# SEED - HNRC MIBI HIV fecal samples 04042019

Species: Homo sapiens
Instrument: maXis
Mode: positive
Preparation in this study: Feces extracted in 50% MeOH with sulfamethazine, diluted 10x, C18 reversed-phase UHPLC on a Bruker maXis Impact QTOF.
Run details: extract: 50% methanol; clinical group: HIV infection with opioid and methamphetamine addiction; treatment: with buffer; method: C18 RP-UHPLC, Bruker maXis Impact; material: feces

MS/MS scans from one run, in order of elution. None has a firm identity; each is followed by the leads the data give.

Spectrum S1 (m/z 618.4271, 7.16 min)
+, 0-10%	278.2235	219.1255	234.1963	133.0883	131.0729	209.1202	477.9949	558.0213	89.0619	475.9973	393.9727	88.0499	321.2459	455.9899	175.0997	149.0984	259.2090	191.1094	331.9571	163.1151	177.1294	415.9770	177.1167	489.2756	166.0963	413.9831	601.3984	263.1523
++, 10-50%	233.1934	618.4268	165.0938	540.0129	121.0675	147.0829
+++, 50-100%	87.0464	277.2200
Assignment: The ion is C32H60NO10+.

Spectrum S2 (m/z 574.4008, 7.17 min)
+, 0-10%	219.1252 [C10H19O5+]	209.1194 [C12H17O3+]	131.0725 [C6H11O3+]	234.1968	133.0883	88.0498	321.2467 [C20H33O3+]	149.0996	445.2480 [C22H37O9+]	175.0990	191.1100	89.0617	259.2093	177.1154	166.0976	167.1086	163.1145	572.3370	235.1346	403.2346	253.1461	557.3724	211.1337	122.0705	263.1534	220.1305	228.0996	329.1601
++, 10-50%	233.1933 [C16H25O+]	574.4003 [C30H56NO9+ precursor]	165.0938 [C10H13O2+]	121.0671 [C8H9O+]	147.0830 [C10H11O+]	278.2228
+++, 50-100%	87.0465	277.2198 [C18H29O2+]
Assignment: Ion C30H56NO9+, likely [M+NH4]+ of C30H52O9; structure open. A better scan would help confirm this.
Candidates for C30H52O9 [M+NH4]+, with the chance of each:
- CC(=O)OCCOCCOCCOCCOCCOCCOCCOc1ccc(C(C)(C)CC(C)(C)C)cc1 (in silico) (15%)
- CCCCCCCCc1ccc(OCCOCCOCCOCCOCCOCCOCCOC(C)=O)cc1 (14%)
- CCCCCCCCc1ccc(OCCOCCOCCOCCOCCOCCOCCOCC=O)cc1 (4%)
- other (67%)

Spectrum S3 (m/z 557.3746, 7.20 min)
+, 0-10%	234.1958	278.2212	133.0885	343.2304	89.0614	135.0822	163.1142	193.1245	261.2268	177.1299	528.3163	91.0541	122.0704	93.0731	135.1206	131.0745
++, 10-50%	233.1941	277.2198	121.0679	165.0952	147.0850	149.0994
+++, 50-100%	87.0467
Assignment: Best ion formula, uncertain: C30H53O9+. Another ion of the same compound would help confirm this. Much of the strong signal is not assigned to this ion.

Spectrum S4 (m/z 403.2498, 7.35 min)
+, 0-10%	291.1230 [C14H20NaO5+]	129.0201 [C5H5O4+]	139.0060	185.0815	157.0626 [C9H10NaO+]	311.2943	292.1293
+++, 50-100%	403.2493 [C22H36NaO5+ precursor]
Assignment: Best ion formula, uncertain: C22H36NaO5+.
Candidates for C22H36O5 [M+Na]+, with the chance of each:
- dioctyl furan-2,5-dicarboxylate, CCCCCCCCOC(=O)c1ccc(C(=O)OCCCCCCCC)o1 (21%)
- bis(2-ethylhexyl) furan-2,5-dicarboxylate, CCCCC(CC)COC(=O)c1ccc(C(=O)OCC(CC)CCCC)o1 (10%)
- bis(2-ethylhexyl) furan-2,4-dicarboxylate, CCCCC(CC)COC(=O)c1coc(C(=O)OCC(CC)CCCC)c1 (6%)
- bis(2-ethylhexyl) furan-3,4-dicarboxylate, CCCCC(CC)COC(=O)c1cocc1C(=O)OCC(CC)CCCC (5%)
- dioctyl furan-3,4-dicarboxylate, CCCCCCCCOC(=O)c1cocc1C(=O)OCCCCCCCC (4%)
- other (54%)

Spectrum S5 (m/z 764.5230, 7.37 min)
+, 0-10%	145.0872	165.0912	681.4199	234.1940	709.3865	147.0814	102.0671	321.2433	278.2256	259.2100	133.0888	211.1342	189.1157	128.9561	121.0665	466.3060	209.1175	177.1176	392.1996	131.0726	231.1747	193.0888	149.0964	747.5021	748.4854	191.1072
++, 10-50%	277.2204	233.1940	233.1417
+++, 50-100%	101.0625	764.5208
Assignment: Ion C39H74NO13+, likely [M+NH4]+ of C39H70O13; structure open. Much of the strong signal is not assigned to this ion.

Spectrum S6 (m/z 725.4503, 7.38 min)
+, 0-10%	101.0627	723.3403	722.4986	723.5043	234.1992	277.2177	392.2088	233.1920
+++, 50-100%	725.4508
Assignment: The ion is C37H66NaO12+. Another ion of the same compound would help confirm this.

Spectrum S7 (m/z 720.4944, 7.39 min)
+, 0-10%	278.2216	165.0929 [C10H13O2+]	147.0823 [C10H11O+]	392.2024	233.1391 [C11H21O5+]	133.0882	145.0869 [C7H13O3+]	209.1230	121.0659 [C8H9O+]	321.2479	191.1103	234.1956	193.0876	259.2109	117.0939	333.2847	87.0459	177.1151	102.0659	89.0621	149.1013	163.1153	260.2140	135.1188	299.1785	131.0779	205.1653	210.1233	315.1779	119.0474	167.1078	277.1683
++, 10-50%	720.4936 [C37H70NO12+ precursor]	277.2195 [C18H29O2+]	233.1945
+++, 50-100%	101.0618 [C5H9O2+]
Assignment: Ion C37H70NO12+, likely [M+NH4]+ of C37H66O12; structure open. A better scan would help confirm this.
Candidates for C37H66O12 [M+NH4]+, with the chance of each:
- CCCCCCCCc1ccc(OCCOCCOCCOCCOCCOCCOCCOCCOCCOCCOC(=O)CC)cc1 (in silico) (15%)
- CCC(=O)OCCOCCOCCOCCOCCOCCOCCOCCOCCOCCOc1ccc(C(C)(C)CC(C)(C)C)cc1 (in silico) (5%)
- CCCCCCCCc1ccc(OCCOCCOCCOCCOCCOCCOCCOCCOCCOCCC(=O)OCC)cc1 (5%)
- other (75%)

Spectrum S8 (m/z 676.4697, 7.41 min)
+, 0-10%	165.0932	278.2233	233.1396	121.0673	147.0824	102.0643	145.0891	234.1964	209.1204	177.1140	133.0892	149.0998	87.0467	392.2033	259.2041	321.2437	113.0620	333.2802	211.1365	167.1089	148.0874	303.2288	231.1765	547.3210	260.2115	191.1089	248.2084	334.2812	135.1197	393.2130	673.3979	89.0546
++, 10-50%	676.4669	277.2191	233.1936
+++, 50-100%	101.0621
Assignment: Ion C35H66NO11+, likely [M+NH4]+ of C35H62O11; structure open. Much of the strong signal is not assigned to this ion.

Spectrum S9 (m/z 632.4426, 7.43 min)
+, 0-10%	165.0938 [C10H13O2+]	147.0827 [C10H11O+]	102.0663	145.0878 [C7H13O3+]	278.2248	234.1989	209.1190 [C12H17O3+]	121.0661 [C8H9O+]	89.0619	133.0887	233.1405	321.2440	191.1099	149.0977	259.2107	177.1152	131.0711	255.1620	193.1251	163.1134	119.0471	93.0726	235.1395	211.1338	122.0708	167.1074	615.4133	231.1783
++, 10-50%	632.4426 [C33H62NO10+ precursor]	277.2195 [C18H29O2+]	233.1933 [C16H25O+]
+++, 50-100%	101.0619 [C5H9O2+]
Assignment: [M+NH4]+ of C33H58O10; a weak lead is CCCCCCCCc1ccc(OCCOCCOCCOCCOCCOCCOCCOCCC(=O)OCC)cc1 or something close to it.
Candidates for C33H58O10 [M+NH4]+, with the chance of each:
- CCC(=O)OCCOCCOCCOCCOCCOCCOCCOCCOc1ccc(C(C)(C)CC(C)(C)C)cc1 (in silico) (8%)
- CCCCCCCCc1ccc(OCCOCCOCCOCCOCCOCCOCCOCCC(=O)OCC)cc1 (3%)
- other (89%)

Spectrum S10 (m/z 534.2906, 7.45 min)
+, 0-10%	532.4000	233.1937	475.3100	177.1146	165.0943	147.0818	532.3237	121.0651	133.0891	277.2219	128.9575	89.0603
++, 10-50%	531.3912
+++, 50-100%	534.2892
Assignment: Best ion formula, uncertain: C27H45NNaO6S+. A better scan would help confirm this.

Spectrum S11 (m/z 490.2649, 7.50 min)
+, 0-10%	135.1186 [C10H15+]	375.1816	171.0676 [C8H11O4+]	359.2105	488.3700	121.0674 [C5H13OS+]
++, 10-50%	487.3673
+++, 50-100%	490.2667 [C25H41NNaO5S+ precursor]
Assignment: Best ion formula, uncertain: C25H41NNaO5S+. Another ion of the same compound would help confirm this.

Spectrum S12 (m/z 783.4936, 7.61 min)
+, 0-10%	115.0774 [C6H11O2+]	486.2687	464.2903	713.4466	113.0591	278.2234	780.5046	208.0718	504.2805
+++, 50-100%	783.4910 [C40H72NaO13+ precursor]
Assignment: Ion C40H72NaO13+, likely [M+Na]+ of C40H72O13; structure open. Another ion of the same compound would help confirm this.

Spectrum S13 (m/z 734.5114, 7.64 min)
+, 0-10%	159.1044	278.2226	116.0826	247.1605	147.0832	464.2874 [C22H42NO9+]	130.0678	165.0925 [C10H13O2+]	121.0675	202.0866	259.2105	304.2655	321.2505	167.1094	732.3644	117.0876	133.0886
++, 10-50%	734.5093 [C38H72NO12+ precursor]	277.2178 [C18H29O2+]	233.1931 [C16H25O+]
+++, 50-100%	115.0774 [C6H11O2+]
Assignment: [M+NH4]+ of C38H68O12; best candidate, uncertain: CCCCCCCCc1ccc(OCCOCCOCCOCCOCCOCCOCCOCCOCCOCCOC(=O)CCC)cc1. Likely class: Phenol ethers.
Candidates, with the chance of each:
- CCCCCCCCc1ccc(OCCOCCOCCOCCOCCOCCOCCOCCOCCOCCOC(=O)CCC)cc1 as [M+NH4]+ (60%)
- C=COCCOCCOCCOCCOCCOCCOCCOCCOCCOCCOCCOc1ccc(CCCCCCCC)cc1 as [M+NH4]+ (5%)
- CCCCCCCCc1ccc(OCCOCCOCCOCCOCCOCCOCCOCCOCCOCCOCCOCCN)cc1 as [M+H]+ (4%)
- CCCC(=O)OCCOCCOCCOCCOCCOCCOCCOCCOCCOCCOc1ccc(C(C)(C)CC(C)(C)C)cc1 as [M+NH4]+ (in silico) (3%)
- other (28%)

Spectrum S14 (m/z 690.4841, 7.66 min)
+, 0-10%	552.5420	116.0811	159.1059	147.0830 [C10H11O+]	165.0954	278.2236	121.0669 [C8H9O+]	149.0985 [C10H13O+]	234.1972	550.5353	372.2577	247.1569	89.0616	203.1308	166.0972	553.5425
++, 10-50%	690.4871 [C36H68NO11+ precursor]	277.2195 [C18H29O2+]	233.1936 [C16H25O+]
+++, 50-100%	115.0776 [C6H11O2+]
Assignment: [M+NH4]+ of C36H64O11; best candidate, uncertain: CCCCCCCCc1ccc(OCCOCCOCCOCCOCCOCCOCCOCCOCCOC(=O)CCC)cc1.
Candidates, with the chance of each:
- CCCCCCCCc1ccc(OCCOCCOCCOCCOCCOCCOCCOCCOCCOC(=O)CCC)cc1 as [M+NH4]+ (61%)
- C=COCCOCCOCCOCCOCCOCCOCCOCCOCCOCCOc1ccc(CCCCCCCC)cc1 as [M+NH4]+ (6%)
- CCCCCCCCc1ccc(OCCOCCOCCOCCOCCOCCOCCOCCOCCOCCOCCN)cc1 as [M+H]+ (5%)
- other (28%)

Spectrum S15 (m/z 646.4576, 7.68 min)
+, 0-10%	116.0823	165.0935 [C10H13O2+]	234.1973	147.0818	121.0660	247.1571	321.2484	89.0610	278.2216	644.0243	177.1126	166.0963	372.2556	202.0872	130.0653	159.1031	275.2372	133.0883	209.1229	203.1348	211.1348	132.9908	178.1231
++, 10-50%	646.4543 [C34H64NO10+ precursor]	277.2199 [C18H29O2+]	233.1927 [C16H25O+]
+++, 50-100%	115.0777 [C6H11O2+]
Assignment: [M+NH4]+ of C34H60O10; best candidate, uncertain: CCCCCCCCc1ccc(OCCOCCOCCOCCOCCOCCOCCOCCOC(=O)CCC)cc1. Likely class: Benzene and substituted derivatives.
Candidates, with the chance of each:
- CCCCCCCCc1ccc(OCCOCCOCCOCCOCCOCCOCCOCCOC(=O)CCC)cc1 as [M+NH4]+ (69%)
- CCCCCCCCc1ccc(OCCOCCOCCOCCOCCOCCOCCOCCOCCOCCN)cc1 as [M+H]+ (5%)
- C=COCCOCCOCCOCCOCCOCCOCCOCCOCCOc1ccc(CCCCCCCC)cc1 as [M+NH4]+ (5%)
- other (21%)

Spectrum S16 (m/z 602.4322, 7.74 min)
+, 0-10%	116.0812	133.0878	278.2249	147.0853	207.1398
++, 10-50%	277.2216	602.4306 [C32H60NO9+ precursor]	233.1935 [C16H25O+]
+++, 50-100%	115.0774 [C6H11O2+]
Assignment: [M+NH4]+ of C32H56O9; best candidate, uncertain: CCCCCCCCc1ccc(OCCOCCOCCOCCOCCOCCOCCOC(=O)CCC)cc1.
Candidates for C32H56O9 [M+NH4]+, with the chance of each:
- CCCCCCCCc1ccc(OCCOCCOCCOCCOCCOCCOCCOC(=O)CCC)cc1 (61%)
- C=COCCOCCOCCOCCOCCOCCOCCOCCOc1ccc(CCCCCCCC)cc1 (4%)
- other (35%)
